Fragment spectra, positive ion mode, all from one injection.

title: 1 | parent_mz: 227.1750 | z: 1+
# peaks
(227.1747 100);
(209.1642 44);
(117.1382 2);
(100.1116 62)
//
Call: Likely formula C12H22N2O2 ([M+H]+, ion C12H23N2O2+). RT = 0.0 min.
Peaks: 227.1747: C12H23N2O2+ precursor | 209.1642: C12H21N2O+ loss of H2O | 100.1116: C6H14N+
Candidates for C12H22N2O2 [M+H]+, with the chance of each: 0.38 1,8-diazacyclotetradecane-2,7-dione, O=C1CCCCC(=O)NCCCCCCN1 | 0.62 other

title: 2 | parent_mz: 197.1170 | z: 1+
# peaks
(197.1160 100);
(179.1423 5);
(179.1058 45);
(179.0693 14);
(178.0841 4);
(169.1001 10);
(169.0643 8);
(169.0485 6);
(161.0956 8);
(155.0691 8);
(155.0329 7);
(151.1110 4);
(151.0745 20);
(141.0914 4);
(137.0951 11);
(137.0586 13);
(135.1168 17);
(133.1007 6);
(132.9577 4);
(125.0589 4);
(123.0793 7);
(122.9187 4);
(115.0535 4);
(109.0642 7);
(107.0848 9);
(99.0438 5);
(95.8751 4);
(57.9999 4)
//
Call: Tentatively Loliolide, CC1(C)CC(O)CC2(C)OC(=O)C=C12 or a related isomer (C11H16O3, [M+H]+). RT = 0.1 min.
Peaks: 197.1160: C11H17O3+ precursor | 179.1058: C11H15O2+ loss of H2O | 161.0956: C11H13O+ loss of 2 H2O | 155.0691: C8H11O3+ loss of C3H6 | 151.1110: C10H15O+ loss of CH2O2 | 151.0745: C9H11O2+ loss of C2H6O | 141.0914: C8H13O2+ loss of C3H4O | 137.0951: C9H13O+ loss of C2H4O2 | 137.0586: C8H9O2+ loss of C3H8O | 135.1168: C10H15+ loss of CH2O3 | 133.1007: C10H13+ loss of CH2O2 + H2O | 125.0589: C7H9O2+ loss of C4H8O | 123.0793: C8H11O+ loss of C3H6O2 | 115.0535: C9H7+ loss of C2H10O3 | 109.0642: C7H9O+ loss of C4H8O2 | 107.0848: C8H11+ loss of C3H6O3 | 99.0438: C5H7O2+ loss of C6H10O
Candidates for C11H16O3 [M+H]+, with the chance of each: 0.23 Loliolide, CC1(C)CC(O)CC2(C)OC(=O)C=C12 | 0.77 other

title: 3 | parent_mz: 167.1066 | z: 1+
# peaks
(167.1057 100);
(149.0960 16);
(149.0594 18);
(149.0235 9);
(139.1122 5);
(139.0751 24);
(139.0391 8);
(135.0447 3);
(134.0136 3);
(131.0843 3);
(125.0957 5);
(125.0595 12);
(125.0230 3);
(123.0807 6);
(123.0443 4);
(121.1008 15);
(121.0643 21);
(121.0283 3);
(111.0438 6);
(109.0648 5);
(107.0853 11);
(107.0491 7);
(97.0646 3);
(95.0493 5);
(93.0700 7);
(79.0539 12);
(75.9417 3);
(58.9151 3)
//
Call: Likely formula C10H14O2 ([M+H]+, ion C10H15O2+). RT = 0.1 min.
Peaks: 167.1057: C10H15O2+ precursor | 149.0960: C10H13O+ loss of H2O | 139.1122: C9H15O+ loss of CO | 139.0751: C8H11O2+ loss of C2H4 | 131.0843: C10H11+ loss of 2 H2O | 125.0957: C8H13O+ loss of C2H2O | 125.0595: C7H9O2+ loss of C3H6 | 123.0807: C8H11O+ loss of C2H4O | 123.0443: C7H7O2+ loss of C3H8 | 121.1008: C9H13+ loss of CH2O2 | 121.0643: C8H9O+ loss of C2H6O | 111.0438: C6H7O2+ loss of C4H8 | 109.0648: C7H9O+ loss of C3H6O | 107.0853: C8H11+ loss of C2H4O2 | 107.0491: C7H7O+ loss of C3H8O | 97.0646: C6H9O+ loss of C4H6O | 95.0493: C6H7O+ loss of C4H8O | 93.0700: C7H9+ loss of C3H6O2 | 79.0539: C6H7+ loss of C4H8O2

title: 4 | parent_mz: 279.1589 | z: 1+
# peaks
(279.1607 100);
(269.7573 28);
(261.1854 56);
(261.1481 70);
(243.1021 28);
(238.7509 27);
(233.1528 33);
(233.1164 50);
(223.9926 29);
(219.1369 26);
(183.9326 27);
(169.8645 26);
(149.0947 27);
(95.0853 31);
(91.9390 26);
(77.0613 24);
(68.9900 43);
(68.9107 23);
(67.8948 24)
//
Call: Ion formula probably C16H23O4+. RT = 0.1 min

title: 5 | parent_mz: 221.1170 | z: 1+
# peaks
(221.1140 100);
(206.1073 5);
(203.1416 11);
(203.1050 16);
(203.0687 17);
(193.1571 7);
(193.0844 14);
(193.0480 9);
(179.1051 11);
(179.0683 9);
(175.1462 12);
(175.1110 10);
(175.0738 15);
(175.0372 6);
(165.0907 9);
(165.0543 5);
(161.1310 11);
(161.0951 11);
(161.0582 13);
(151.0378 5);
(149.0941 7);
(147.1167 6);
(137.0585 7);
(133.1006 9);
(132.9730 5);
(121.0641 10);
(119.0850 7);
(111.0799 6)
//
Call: Mass differences fit H2O to 203.1050, C2H4 to 193.0844, C2H6O to 175.0738, C2H4O2 to 161.0951. Small ions: 165.0907 C10H13O2+, 161.0951 C11H13O+, 147.1167 C11H15+, 133.1006 C10H13+, 121.0641 C8H9O+, 119.0850 C9H11+, 111.0799 C7H11O+. Formula: undetermined. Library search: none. RT = 0.2 min

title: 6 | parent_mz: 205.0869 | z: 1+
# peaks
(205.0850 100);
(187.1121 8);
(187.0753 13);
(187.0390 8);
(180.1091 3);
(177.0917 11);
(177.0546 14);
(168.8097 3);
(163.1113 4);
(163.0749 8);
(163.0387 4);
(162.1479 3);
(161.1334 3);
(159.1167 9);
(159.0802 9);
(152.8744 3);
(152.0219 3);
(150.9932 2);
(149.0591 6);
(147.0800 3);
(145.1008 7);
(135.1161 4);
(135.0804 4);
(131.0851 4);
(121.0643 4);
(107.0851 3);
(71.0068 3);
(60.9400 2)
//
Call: Mass differences fit H2O to 187.0753, CO to 177.0917, C2H4 to 177.0546, CH2O2 to 159.0802. Small ions: 145.1008 C11H13+, 131.0851 C10H11+, 121.0643 C8H9O+, 107.0851 C8H11+. Formula: undetermined. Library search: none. RT = 0.4 min

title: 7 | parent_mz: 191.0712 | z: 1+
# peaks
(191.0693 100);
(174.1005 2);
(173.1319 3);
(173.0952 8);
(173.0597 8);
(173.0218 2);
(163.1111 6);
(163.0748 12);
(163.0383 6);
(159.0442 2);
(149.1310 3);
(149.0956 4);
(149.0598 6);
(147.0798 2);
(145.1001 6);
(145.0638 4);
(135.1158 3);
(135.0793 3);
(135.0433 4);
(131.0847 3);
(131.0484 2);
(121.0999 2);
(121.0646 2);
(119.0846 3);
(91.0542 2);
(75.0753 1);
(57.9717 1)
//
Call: Mass differences fit H2O to 173.0597, CH4O to 159.0442, C2H2O to 149.0598. Small ions: 145.0638 C10H9O+, 131.0847 C10H11+, 121.0646 C8H9O+, 119.0846 C9H11+, 91.0542 C7H7+. Formula: undetermined. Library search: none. RT = 0.4 min

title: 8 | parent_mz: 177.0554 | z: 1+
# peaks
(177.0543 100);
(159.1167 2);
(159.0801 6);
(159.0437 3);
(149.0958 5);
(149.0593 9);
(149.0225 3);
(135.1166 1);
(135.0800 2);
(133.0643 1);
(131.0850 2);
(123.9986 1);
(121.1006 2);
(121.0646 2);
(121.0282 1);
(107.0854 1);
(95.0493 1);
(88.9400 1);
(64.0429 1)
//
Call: Mass differences fit H2O to 159.0437, CO to 149.0593. Small ions: 121.0646 C8H9O+, 95.0493 C6H7O+. Formula: undetermined. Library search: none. RT = 0.5 min

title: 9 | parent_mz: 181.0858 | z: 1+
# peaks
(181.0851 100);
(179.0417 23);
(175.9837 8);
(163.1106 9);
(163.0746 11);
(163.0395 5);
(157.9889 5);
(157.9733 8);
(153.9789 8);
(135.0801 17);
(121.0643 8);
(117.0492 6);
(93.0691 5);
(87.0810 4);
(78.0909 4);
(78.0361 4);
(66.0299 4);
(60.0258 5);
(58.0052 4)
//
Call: The ion is C10H13O3+. RT = 0.5 min

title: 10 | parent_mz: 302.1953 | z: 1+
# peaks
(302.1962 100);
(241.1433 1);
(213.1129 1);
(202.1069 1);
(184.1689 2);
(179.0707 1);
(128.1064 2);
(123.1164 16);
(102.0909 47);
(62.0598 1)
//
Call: Tentatively CC1(C)CC(OC(=O)CCC(=O)O)CC(C)(C)N1CCO or a related isomer (C15H27NO5, [M+H]+). RT = 0.6 min.
Peaks: 302.1962: C15H28NO5+ precursor | 184.1689: C11H22NO+ | 128.1064: C7H14NO+ | 123.1164: C9H15+ | 102.0909: C5H12NO+
Candidates for C15H27NO5 [M+H]+, with the chance of each: 0.38 CC1(C)CC(OC(=O)CCC(=O)O)CC(C)(C)N1CCO | 0.05 CC1(C)CC(O)CC(C)(C)N1CCOC(=O)CCC(=O)O | 0.04 CCON1C(C)(C)CC(OC(=O)CCC(=O)O)CC1(C)C | 0.03 CC(O)N1C(C)(C)CC(OC(=O)CCC(=O)O)CC1(C)C | 0.50 other

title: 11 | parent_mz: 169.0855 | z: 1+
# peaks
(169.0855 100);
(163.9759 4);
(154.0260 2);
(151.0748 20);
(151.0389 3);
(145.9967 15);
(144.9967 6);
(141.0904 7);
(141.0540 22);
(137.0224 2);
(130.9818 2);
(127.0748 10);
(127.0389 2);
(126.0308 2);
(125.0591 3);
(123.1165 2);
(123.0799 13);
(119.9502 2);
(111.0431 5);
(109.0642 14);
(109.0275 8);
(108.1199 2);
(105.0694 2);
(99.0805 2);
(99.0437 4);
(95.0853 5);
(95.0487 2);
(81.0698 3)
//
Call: Likely formula C9H12O3 ([M+H]+, ion C9H13O3+). RT = 0.8 min.
Peaks: 169.0855: C9H13O3+ precursor | 151.0748: C9H11O2+ loss of H2O | 141.0904: C8H13O2+ loss of CO | 141.0540: C7H9O3+ loss of C2H4 | 127.0748: C7H11O2+ loss of C2H2O | 127.0389: C6H7O3+ loss of C3H6 | 125.0591: C7H9O2+ loss of C2H4O | 123.0799: C8H11O+ loss of CH2O2 | 111.0431: C6H7O2+ loss of C3H6O | 109.0642: C7H9O+ loss of C2H4O2 | 109.0275: C6H5O2+ loss of C3H8O | 105.0694: C8H9+ loss of CH2O2 + H2O | 99.0805: C6H11O+ loss of C3H2O2 | 99.0437: C5H7O2+ loss of C4H6O | 95.0853: C7H11+ loss of C2H2O3 | 95.0487: C6H7O+ loss of C3H6O2 | 81.0698: C6H9+ loss of C3H4O3

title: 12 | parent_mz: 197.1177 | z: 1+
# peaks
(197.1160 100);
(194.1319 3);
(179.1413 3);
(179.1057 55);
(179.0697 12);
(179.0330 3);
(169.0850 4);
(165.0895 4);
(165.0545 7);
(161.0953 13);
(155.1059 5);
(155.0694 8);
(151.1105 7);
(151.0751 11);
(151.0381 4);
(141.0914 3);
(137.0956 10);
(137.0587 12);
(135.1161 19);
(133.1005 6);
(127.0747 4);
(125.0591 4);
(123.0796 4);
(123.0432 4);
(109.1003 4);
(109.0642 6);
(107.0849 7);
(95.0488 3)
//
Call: Mass differences fit 2 H2O to 161.0953, C2H6O to 151.0751, C2H4O2 to 137.0956, CH2O2 + H2O to 133.1005. Small ions: 155.1059 C9H15O2+, 155.0694 C8H11O3+, 151.0751 C9H11O2+, 137.0956 C9H13O+, 135.1161 C10H15+, 133.1005 C10H13+, 127.0747 C7H11O2+, 125.0591 C7H9O2+, 123.0796 C8H11O+, 123.0432 C7H7O2+, 109.1003 C8H13+, 109.0642 C7H9O+, 107.0849 C8H11+, 95.0488 C6H7O+. Formula: undetermined. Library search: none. RT = 0.8 min

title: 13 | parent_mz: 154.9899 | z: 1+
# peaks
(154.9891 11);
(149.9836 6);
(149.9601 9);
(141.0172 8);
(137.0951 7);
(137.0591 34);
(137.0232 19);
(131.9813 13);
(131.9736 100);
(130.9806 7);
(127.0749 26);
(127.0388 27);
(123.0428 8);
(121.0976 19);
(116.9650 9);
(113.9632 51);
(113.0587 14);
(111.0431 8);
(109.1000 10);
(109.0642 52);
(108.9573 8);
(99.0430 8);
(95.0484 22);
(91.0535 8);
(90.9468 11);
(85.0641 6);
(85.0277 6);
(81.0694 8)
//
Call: Reads as iron adduct ion (FeC4H7N2O+). RT = 1.1 min

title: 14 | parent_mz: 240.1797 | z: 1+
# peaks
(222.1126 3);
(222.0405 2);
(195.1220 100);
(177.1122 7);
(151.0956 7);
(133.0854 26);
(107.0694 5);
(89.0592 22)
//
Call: [M+NH4]+ of C10H22O5, probably 3,6,9,12-Tetraoxatetradecan-1-ol, CCOCCOCCOCCOCCO. Likely class: Organooxygen compounds. RT = 1.6 min.
Peaks: 195.1220: C8H19O5+ loss of C2H7N | 177.1122: C8H17O4+ loss of C2H9NO | 151.0956: C6H15O4+ from *OCCOCCOCCO | 107.0694: C4H11O3+ from *OCCOCCO | 89.0592: C4H9O2+
Candidates for C10H22O5 [M+NH4]+, with the chance of each: 0.72 3,6,9,12-Tetraoxatetradecan-1-ol, CCOCCOCCOCCOCCO | 0.28 other

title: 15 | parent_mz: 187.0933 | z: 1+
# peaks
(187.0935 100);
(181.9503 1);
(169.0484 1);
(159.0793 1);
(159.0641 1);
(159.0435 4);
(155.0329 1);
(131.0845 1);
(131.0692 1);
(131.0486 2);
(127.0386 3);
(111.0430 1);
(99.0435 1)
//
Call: Ion formula probably C7H16NaO4+. This ion alone may not settle the call. RT = 2.0 min

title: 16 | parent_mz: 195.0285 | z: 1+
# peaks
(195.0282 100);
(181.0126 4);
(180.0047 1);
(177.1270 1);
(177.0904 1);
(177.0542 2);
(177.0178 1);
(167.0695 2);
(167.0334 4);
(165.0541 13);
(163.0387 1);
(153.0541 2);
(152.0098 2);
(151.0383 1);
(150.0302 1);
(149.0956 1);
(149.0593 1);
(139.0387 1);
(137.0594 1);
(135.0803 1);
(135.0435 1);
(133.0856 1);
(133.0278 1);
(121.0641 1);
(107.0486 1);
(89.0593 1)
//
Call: Ion formula probably C9H7O5+. RT = 2.1 min

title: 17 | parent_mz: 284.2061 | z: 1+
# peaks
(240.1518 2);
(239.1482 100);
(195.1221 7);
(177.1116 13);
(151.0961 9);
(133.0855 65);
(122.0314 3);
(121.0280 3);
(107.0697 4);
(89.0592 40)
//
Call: Tentatively 3,6,9,12,15-Pentaoxaheptadecan-1-ol, CCOCCOCCOCCOCCOCCO (C12H26O6, [M+NH4]+). Likely class: Organooxygen compounds. RT = 2.2 min.
Peaks: 239.1482: C10H23O6+ loss of C2H7N | 195.1221: C8H19O5+ loss of C4H11NO | 151.0961: C6H15O4+ | 133.0855: C6H13O3+ | 107.0697: C4H11O3+ | 89.0592: C4H9O2+
Candidates for C12H26O6 [M+NH4]+, with the chance of each: 0.55 3,6,9,12,15-Pentaoxaheptadecan-1-ol, CCOCCOCCOCCOCCOCCO | 0.45 other

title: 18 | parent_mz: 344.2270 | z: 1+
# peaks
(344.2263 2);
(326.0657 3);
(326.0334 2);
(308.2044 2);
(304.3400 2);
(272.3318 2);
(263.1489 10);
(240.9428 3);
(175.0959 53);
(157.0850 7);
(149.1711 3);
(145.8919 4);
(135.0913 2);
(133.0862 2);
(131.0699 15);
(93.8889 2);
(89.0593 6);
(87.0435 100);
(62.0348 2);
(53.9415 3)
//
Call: Tentatively heptaethylene glycol, OCCOCCOCCOCCOCCOCCOCCO (C14H30O8, [M+NH4]+). RT = 2.3 min.
Peaks: 344.2263: C14H34NO8+ precursor | 263.1489: C12H23O6+ loss of C2H11NO2 | 175.0959: C8H15O4+ | 157.0850: C8H13O3+ | 131.0699: C6H11O3+ | 89.0593: C4H9O2+ | 87.0435: C4H7O2+
Candidates for C14H30O8 [M+NH4]+, with the chance of each: 0.66 heptaethylene glycol, OCCOCCOCCOCCOCCOCCOCCO | 0.34 other

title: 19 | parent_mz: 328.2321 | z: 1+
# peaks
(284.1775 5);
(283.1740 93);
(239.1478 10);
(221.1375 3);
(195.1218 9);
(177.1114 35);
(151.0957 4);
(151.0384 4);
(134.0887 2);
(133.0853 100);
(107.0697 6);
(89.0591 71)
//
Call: Likely formula C14H30O7 ([M+NH4]+, ion C14H34NO7+). Likely class: Organooxygen compounds. RT = 2.5 min.
Peaks: 283.1740: C12H27O7+ loss of C2H7N | 239.1478: C10H23O6+ loss of C4H11NO | 195.1218: C8H19O5+ | 177.1114: C8H17O4+ | 151.0957: C6H15O4+ | 133.0853: C6H13O3+ | 107.0697: C4H11O3+ | 89.0591: C4H9O2+
Candidates for C14H30O7 [M+NH4]+, with the chance of each: 0.61 CCOCCOCCOCCOCCOCCOCCO | 0.39 other

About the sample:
Source given for the study: environmental samples
Mass spectrometer: LTQ Orbitrap Elite
Run details: latitude and longitude as deposited: 32.87 N, 117.25 W; material: aerosol; method: LC-MS/MS positive mode, LTQ Orbitrap Elite; setting: coastal air
Title: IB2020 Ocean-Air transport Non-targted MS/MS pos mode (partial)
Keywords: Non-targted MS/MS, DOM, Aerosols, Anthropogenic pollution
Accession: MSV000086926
